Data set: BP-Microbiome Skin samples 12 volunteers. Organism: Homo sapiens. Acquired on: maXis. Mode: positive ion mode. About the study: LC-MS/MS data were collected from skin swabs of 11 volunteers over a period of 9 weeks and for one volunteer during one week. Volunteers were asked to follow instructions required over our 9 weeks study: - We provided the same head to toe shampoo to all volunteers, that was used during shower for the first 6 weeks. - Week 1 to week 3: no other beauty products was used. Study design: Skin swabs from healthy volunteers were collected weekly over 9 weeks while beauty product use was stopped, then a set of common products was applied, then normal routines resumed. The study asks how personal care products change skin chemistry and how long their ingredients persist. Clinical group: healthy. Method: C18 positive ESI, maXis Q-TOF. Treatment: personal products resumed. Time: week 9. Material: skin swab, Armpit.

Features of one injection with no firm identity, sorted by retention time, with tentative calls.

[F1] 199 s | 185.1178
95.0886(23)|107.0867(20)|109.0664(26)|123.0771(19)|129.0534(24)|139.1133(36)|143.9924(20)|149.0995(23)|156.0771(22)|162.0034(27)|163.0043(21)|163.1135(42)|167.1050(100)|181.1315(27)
C10H17O3+; most likely C10H16O3 as [M+H]+. No structure assigned. Much of the strong signal is not assigned to this ion.

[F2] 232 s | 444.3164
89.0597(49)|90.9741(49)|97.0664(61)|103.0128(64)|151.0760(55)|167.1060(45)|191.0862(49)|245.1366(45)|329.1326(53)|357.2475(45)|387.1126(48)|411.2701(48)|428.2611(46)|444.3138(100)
Tentative composition C20H46NO9+. This spectrum alone may not be enough to confirm it. Much of the strong signal is not assigned to this ion.

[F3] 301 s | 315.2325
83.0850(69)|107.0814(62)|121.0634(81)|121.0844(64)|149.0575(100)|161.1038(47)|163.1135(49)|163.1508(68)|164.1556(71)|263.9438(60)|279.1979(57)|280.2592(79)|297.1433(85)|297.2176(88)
Tentative composition C21H31O2+. Much of the strong signal is not assigned to this ion.

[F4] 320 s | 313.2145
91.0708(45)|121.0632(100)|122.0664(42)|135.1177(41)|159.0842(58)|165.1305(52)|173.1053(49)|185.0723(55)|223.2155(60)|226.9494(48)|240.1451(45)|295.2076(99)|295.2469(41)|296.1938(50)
Ion formula C21H29O2+; adduct and structure open. A better scan would help confirm this. Much of the strong signal is not assigned to this ion.

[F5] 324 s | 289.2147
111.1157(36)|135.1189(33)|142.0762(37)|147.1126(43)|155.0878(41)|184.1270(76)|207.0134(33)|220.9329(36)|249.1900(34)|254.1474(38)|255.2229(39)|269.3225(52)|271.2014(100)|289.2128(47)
Tentative composition C19H29O2+. A better scan would help confirm this. Much of the strong signal is not assigned to this ion.

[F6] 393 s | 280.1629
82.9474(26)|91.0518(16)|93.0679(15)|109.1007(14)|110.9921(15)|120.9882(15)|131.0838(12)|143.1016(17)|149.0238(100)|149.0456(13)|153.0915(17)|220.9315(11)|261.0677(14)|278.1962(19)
Tentative composition C16H23O4+. The selected precursor is its M+1 isotope peak.

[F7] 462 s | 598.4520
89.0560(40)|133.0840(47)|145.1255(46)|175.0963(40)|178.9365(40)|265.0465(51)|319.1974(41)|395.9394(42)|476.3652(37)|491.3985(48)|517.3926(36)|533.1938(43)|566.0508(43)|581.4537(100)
Tentative composition C30H64NO10+. This spectrum alone may not be enough to confirm it. Much of the strong signal is not assigned to this ion.

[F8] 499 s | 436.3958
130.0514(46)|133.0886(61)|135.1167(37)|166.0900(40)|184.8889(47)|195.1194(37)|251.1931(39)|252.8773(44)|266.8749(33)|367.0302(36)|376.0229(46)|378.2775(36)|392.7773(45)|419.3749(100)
Tentative composition C24H54NO5+. A better scan would help confirm this. Much of the strong signal is not assigned to this ion.

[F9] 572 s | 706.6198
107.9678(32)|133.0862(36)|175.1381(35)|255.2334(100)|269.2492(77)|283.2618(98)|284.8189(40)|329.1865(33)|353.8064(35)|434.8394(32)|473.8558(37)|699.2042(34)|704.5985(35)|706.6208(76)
Formula candidates: C40H84NO8+ (41% of fragment height). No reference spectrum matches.

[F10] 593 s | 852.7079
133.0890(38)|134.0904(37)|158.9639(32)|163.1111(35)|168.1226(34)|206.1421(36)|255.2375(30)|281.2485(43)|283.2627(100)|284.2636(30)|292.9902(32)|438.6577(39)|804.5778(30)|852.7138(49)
Tentative composition C54H94NO6+. Much of the strong signal is not assigned to this ion.
